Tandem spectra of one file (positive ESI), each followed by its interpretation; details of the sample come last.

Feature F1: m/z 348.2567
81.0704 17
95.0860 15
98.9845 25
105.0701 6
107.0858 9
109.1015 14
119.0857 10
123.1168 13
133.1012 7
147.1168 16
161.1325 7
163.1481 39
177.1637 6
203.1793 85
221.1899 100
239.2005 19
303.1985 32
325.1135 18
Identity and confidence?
Losses from the precursor: C2H7N to 303.1985. By mass alone: 147.1168 C11H15+, 133.1012 C10H13+, 123.1168 C9H15+, 119.0857 C9H11+, 109.1015 C8H13+, 107.0858 C8H11+, 105.0701 C8H9+, 95.0860 C7H11+. Candidate ion formulas, none certain: C18H38NO3S+ 0.48. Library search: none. Retention 3.8 min.

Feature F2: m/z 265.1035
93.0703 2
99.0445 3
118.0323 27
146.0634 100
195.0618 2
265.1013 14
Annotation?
Tentative composition C10H21N2O2S2+. Retention 3.8 min.
Peak formulas, by exact mass: 265.1013 C10H21N2O2S2+ (precursor) | 146.0634 C6H12NOS+ (C4H9NOS lost) | 118.0323 C4H8NOS+ (C6H13NOS lost)
Structure candidates for C10H20N2O2S2 [M+H]+, most likely first: N-[2-(2-acetamidoethyldisulfanyl)ethyl]-2-methylpropanamide, CC(=O)NCCSSCCNC(=O)C(C)C 0.45 | something else 0.55

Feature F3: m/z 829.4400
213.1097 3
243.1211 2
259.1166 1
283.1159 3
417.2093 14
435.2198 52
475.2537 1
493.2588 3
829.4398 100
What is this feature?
Tentatively Cellulose hydroxyethylate, CC(O)COCC1OC(OC2C(COCC(C)O)OC(OCC(C)O)C(OCC(C)O)C2OCC(C)O)C(OCC(C)O)C(OCC(C)O)C1OCC(C)O or a related isomer (C36H70O19, [M+Na]+). Retention 3.8 min.
Peak formulas, by exact mass: 829.4398 C36H70NaO19+ (precursor) | 435.2198 C18H36NaO10+ | 417.2093 C18H34NaO9+ | 283.1159 C12H20NaO6+ | 213.1097 C9H18NaO4+
Structure candidates for C36H70O19 [M+Na]+, most likely first: Cellulose hydroxyethylate, CC(O)COCC1OC(OC2C(COCC(C)O)OC(OCC(C)O)C(OCC(C)O)C2OCC(C)O)C(OCC(C)O)C(OCC(C)O)C1OCC(C)O 0.36 | CC(O)COCC1OC(OC2(COCC(C)O)OC(COCC(C)O)C(OCC(C)O)C2OCC(C)O)C(OCC(C)O)C(OCC(C)O)C1OCC(C)O 0.25 | something else 0.39

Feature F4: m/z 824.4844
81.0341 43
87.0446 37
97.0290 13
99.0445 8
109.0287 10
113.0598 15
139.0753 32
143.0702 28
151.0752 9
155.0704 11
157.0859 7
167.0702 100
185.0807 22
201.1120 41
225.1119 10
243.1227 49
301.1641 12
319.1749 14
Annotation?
Ion C36H74NO19+, likely [M+NH4]+ of C36H70O19; structure open. Another ion of the same compound would help confirm this. Retention 3.8 min.
Peak formulas, by exact mass: 319.1749 C15H27O7+ | 301.1641 C15H25O6+ | 243.1227 C12H19O5+ | 225.1119 C12H17O4+ | 201.1120 C10H17O4+ | 185.0807 C9H13O4+ | 167.0702 C9H11O3+ | 157.0859 C8H13O3+ | 155.0704 C8H11O3+ | 151.0752 C9H11O2+ | 143.0702 C7H11O3+ | 139.0753 C8H11O2+ | 113.0598 C6H9O2+ | 109.0287 C6H5O2+ | 99.0445 C5H7O2+ | 97.0290 C5H5O2+ | 87.0446 C4H7O2+ | 81.0341 C5H5O+

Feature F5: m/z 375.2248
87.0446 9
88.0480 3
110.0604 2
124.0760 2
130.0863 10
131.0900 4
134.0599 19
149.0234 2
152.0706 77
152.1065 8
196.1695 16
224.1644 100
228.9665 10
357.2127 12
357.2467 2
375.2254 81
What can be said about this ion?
Ion C16H31N4O6+, likely [M+H]+ of C16H30N4O6; structure open. This scan alone may not settle the call. Retention 3.9 min.
Peak formulas, by exact mass: 375.2254 C16H31N4O6+ (precursor) | 357.2127 C16H29N4O5+ (H2O lost) | 224.1644 C13H22NO2+ (C3H9N3O4 lost) | 196.1695 C12H22NO+ (C4H9N3O5 lost) | 152.1065 C9H14NO+ | 152.0706 C8H10NO2+ | 134.0599 C8H8NO+ | 130.0863 C6H12NO2+ | 87.0446 C4H7O2+

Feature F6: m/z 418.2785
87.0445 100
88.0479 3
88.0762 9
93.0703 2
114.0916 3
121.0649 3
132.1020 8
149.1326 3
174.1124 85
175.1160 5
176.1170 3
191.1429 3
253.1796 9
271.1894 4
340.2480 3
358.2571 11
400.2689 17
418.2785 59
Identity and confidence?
Ion C21H40NO7+, likely [M+H]+ of C21H39NO7; structure open. Retention 4.0 min.
Peak formulas, by exact mass: 418.2785 C21H40NO7+ (precursor) | 400.2689 C21H38NO6+ (H2O lost) | 253.1796 C15H25O3+ (C6H15NO4 lost) | 174.1124 C8H16NO3+ | 132.1020 C6H14NO2+ | 88.0762 C4H10NO+ | 87.0445 C4H7O2+

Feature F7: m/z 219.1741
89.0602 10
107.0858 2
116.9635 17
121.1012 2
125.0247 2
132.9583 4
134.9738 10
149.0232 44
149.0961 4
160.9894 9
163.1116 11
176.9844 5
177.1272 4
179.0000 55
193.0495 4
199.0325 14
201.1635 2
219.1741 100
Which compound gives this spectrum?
Tentative composition C15H23O+. Some main peaks are unassigned, so the spectrum may be mixed. Retention 4.0 min.

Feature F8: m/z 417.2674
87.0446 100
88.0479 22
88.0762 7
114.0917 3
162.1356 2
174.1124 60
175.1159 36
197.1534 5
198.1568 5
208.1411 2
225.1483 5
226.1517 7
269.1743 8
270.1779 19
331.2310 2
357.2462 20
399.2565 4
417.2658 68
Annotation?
Ion C21H38NO7+, likely [M+H]+ of C21H37NO7; structure open. What was isolated is the M+1 isotope of that ion. Retention 4.0 min.

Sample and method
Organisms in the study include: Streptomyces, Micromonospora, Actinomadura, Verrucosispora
Acquired on: Q Exactive
Sample: time: 7 days; material: bacterial culture crude extract; method: Q Exactive, C18, positive mode; extract: ethyl acetate; strain: PTE-001; medium: medium A1
Data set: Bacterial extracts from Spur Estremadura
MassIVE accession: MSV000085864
